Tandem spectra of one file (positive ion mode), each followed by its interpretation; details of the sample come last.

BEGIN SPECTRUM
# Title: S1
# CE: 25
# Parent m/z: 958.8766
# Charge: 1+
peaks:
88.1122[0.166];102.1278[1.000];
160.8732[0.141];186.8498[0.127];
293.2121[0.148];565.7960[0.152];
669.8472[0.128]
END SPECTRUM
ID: Ion formula probably C61H116NO6+. Likely class: Glycerolipids. Retention 1295 s.
Peak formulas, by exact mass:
293.2121: C18H29O3+

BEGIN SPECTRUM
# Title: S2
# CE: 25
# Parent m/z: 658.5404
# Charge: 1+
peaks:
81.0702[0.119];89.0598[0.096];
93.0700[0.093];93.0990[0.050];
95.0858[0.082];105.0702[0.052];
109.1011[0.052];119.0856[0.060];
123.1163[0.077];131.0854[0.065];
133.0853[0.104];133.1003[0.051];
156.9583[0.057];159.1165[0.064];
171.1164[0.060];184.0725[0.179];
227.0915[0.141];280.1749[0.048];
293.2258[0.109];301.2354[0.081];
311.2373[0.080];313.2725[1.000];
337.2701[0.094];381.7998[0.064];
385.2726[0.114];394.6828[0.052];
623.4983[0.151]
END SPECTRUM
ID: Composition C41H72NO5+; not identified further. Retention 1297 s.

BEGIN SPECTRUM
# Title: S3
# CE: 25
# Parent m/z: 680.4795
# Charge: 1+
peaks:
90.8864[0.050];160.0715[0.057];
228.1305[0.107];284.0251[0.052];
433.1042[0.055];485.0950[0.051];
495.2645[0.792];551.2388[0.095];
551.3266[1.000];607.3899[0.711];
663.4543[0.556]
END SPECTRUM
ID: Composition C42H67NO4P+; not identified further. Likely class: Organic phosphoric acids and derivatives. Retention 1302 s.
Peak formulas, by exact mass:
495.2645: C30H40O4P+
607.3899: C38H56O4P+ loss of C4H11N
663.4543: C42H64O4P+ loss of NH3

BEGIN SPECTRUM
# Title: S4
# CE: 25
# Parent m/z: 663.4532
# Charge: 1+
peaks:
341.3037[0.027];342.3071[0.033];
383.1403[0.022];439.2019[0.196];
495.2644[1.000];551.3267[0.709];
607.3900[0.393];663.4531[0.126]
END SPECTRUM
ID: Composition C42H64O4P+; not identified further. Retention 1303 s.

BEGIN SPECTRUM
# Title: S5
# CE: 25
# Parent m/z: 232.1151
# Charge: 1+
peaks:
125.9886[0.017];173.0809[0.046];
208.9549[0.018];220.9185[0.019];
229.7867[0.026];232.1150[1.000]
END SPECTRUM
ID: Ion formula probably C8H19NNaO5+. This ion alone may not settle the call. Retention 1303 s.

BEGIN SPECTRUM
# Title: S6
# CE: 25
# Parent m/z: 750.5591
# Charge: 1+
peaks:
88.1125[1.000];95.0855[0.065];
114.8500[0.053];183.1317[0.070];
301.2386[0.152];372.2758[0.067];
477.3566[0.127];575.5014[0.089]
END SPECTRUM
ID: By mass alone: 95.0855 C7H11+, 88.1125 C5H14N+. Retention 1308 s.

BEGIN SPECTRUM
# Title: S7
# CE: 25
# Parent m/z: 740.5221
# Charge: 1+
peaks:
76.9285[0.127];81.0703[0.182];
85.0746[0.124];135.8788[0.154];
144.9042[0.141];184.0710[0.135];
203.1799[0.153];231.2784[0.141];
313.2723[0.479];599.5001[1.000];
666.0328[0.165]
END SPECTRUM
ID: Composition C41H75NO8P+; not identified further. Retention 1308 s.

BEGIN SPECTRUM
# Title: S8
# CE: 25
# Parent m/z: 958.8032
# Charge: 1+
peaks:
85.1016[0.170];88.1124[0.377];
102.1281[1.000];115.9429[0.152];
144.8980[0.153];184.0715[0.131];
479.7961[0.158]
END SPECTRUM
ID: By mass alone: 102.1281 C6H16N+, 88.1124 C5H14N+, 85.1016 C6H13+. Retention 1309 s.

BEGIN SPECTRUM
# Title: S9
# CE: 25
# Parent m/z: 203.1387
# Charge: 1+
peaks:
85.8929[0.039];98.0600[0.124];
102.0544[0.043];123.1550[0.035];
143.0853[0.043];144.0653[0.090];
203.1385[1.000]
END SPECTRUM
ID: Ion formula probably C9H19N2O3+. Retention 1316 s.
Peak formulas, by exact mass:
98.0600: C5H8NO+
102.0544: C4H8NO2+
144.0653: C6H10NO3+ loss of C3H9N
203.1385: precursor

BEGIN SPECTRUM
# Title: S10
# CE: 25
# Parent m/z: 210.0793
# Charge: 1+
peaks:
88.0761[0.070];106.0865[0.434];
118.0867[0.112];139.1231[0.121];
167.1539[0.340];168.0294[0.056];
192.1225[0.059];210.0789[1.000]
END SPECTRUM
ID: Ion formula probably C7H16NO4S+. This spectrum alone may not be enough to confirm it. The spectrum may be mixed. Retention 1320 s.
Possible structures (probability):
3-[bis(2-hydroxyethyl)amino]propane-1-sulfonic acid, O=S(=O)(O)CCCN(CCO)CCO as [M+H-H2O]+, p=0.14
3[N-Morpholino]propane sulfonic acid, O=S(=O)(O)CCCN1CCOCC1 as [M+H]+, p=0.03
other, p=0.83
Peak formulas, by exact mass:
88.0761: C4H10NO+
106.0865: C4H12NO2+
118.0867: C5H12NO2+ loss of C2H4O2S
210.0789: precursor

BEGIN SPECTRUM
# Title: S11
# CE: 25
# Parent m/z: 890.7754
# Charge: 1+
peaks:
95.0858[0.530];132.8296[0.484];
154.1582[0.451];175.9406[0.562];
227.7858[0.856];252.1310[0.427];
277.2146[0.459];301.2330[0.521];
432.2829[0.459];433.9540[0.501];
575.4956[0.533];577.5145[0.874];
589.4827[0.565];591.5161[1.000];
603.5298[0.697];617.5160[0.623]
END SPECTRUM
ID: Ion formula probably C55H104NO7+. This spectrum alone may not be enough to confirm it. Retention 1326 s.

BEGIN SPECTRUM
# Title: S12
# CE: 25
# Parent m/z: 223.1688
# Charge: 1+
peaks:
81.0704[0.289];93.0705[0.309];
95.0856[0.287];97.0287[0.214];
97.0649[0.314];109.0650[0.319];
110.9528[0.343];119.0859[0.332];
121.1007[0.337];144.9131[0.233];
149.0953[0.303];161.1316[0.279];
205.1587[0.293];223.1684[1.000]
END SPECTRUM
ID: Composition C14H23O2+; not identified further. Retention 1326 s.
Possible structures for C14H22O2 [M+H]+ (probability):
Rishitin, C=C(C)C1CCC2=C(C1)C(C)C(O)C(O)C2, p=0.17
Kobusone, CC1(C)CC2C(=O)CCC3OC3(C)CCC21, p=0.13
C=C1CCC2C(CC2(C)C)C(=O)CCC1O, p=0.09
CC(C)C1CCC2(C)CCC(=O)C=C2C1O, p=0.07
other, p=0.54
Peak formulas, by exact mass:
81.0704: C6H9+
93.0705: C7H9+
95.0856: C7H11+
97.0287: C5H5O2+
97.0649: C6H9O+
109.0650: C7H9O+
119.0859: C9H11+
121.1007: C9H13+
205.1587: C14H21O+ loss of H2O
223.1684: precursor

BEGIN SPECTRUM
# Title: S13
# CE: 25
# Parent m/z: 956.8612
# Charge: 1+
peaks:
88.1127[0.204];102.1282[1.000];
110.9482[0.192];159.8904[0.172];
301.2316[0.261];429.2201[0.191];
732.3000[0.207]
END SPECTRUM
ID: Ion formula probably C61H114NO6+. Likely class: Glycerolipids. Retention 1332 s.

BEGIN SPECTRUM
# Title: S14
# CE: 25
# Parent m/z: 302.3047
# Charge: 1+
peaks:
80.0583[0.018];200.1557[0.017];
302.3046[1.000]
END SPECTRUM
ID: Composition C18H40NO2+; not identified further. A better scan would help confirm this. Retention 1332 s.

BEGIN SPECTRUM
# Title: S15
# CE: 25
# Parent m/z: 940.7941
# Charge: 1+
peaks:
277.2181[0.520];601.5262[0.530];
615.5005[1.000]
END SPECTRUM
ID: Ion formula probably C59H106NO7+. Retention 1332 s.
Peak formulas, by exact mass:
615.5005: C39H67O5+

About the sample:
Source: Mus musculus
MS platform: Thermo Q Exactive Plus Orbitrap
Study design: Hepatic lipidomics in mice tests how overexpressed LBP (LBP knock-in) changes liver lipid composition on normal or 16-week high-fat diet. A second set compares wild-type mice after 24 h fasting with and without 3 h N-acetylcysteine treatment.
Material: liver
Method: positive mode, reversed phase C18
Treatment: 24 h fasting, no NAC
Genotype: wild type
Sample: chromatography: Reversed phase; ACQUITY UPLC CSH C18 (100 x 2.1mm,1.7um)
Dataset: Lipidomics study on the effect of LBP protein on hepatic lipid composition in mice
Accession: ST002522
